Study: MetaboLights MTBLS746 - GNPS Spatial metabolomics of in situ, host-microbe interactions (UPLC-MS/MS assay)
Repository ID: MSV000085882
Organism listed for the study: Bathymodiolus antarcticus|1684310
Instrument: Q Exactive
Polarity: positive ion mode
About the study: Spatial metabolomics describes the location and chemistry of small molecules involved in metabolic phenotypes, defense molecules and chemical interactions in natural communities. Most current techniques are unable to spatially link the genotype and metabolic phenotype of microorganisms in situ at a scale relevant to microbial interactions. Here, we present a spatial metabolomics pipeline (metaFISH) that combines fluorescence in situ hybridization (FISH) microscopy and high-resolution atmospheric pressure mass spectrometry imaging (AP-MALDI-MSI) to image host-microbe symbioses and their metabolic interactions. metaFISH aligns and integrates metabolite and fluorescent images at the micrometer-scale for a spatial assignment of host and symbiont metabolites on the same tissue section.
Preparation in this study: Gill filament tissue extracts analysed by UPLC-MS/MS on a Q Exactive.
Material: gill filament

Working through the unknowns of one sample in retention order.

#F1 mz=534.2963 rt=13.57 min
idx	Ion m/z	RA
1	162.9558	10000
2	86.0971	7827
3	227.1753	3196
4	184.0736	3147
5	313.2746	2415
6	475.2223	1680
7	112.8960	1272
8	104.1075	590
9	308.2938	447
Likely formula C24H50NO7P ([M+K]+, ion C24H50KNO7P+). Confidence 0.94.
Annotated peaks: 86.0971: C5H12N+ | 104.1075: C5H14NO+ | 162.9558: C2H5KO4P+ | 313.2746: C19H37O3+ | 475.2223: C21H41KO7P+ loss of C3H9N

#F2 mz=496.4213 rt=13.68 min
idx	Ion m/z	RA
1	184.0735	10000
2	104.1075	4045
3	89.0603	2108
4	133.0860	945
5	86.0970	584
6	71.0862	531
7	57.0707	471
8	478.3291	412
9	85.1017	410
Small ions: 133.0860 C6H13O3+, 104.1075 C5H14NO+, 89.0603 C4H9O2+, 86.0970 C5H12N+, 71.0862 C5H11+. Possible markers: 104.1075 (choline), 89.0603 (polyethylene glycol unit).

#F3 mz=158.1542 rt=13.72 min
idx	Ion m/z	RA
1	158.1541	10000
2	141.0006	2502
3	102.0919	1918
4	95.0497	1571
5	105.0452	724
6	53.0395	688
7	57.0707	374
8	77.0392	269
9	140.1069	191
Likely formula C9H19NO ([M+H]+, ion C9H20NO+).

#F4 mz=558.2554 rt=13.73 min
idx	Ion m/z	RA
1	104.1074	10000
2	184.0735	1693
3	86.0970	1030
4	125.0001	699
Small ions: 104.1074 C5H14NO+, 86.0970 C5H12N+. Possible markers: 104.1074 (choline).

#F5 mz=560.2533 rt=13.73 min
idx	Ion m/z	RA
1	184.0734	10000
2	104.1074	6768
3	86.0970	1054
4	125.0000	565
Formula candidates: C20H43NNaO15+ (88% of fragment height). Small ions: 104.1074 C5H14NO+, 86.0970 C5H12N+. Possible markers: 104.1074 (choline).

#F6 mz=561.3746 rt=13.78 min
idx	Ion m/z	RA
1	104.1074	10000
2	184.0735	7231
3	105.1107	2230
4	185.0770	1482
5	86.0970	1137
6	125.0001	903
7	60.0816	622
Small ions: 104.1074 C5H14NO+, 86.0970 C5H12N+. Possible markers: 104.1074 (choline).

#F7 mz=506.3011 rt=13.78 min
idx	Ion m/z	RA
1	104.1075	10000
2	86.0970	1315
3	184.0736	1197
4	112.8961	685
Best ion formula, uncertain: C23H50KNO6P+. Confidence 0.51.
Annotated peaks: 86.0970: C5H12N+ | 104.1075: C5H14NO+

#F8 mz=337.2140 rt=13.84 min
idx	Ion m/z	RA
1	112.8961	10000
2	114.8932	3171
The ion is C18H34KO3+. This ion alone may not settle the call. Much of the strong signal is not assigned to this ion.
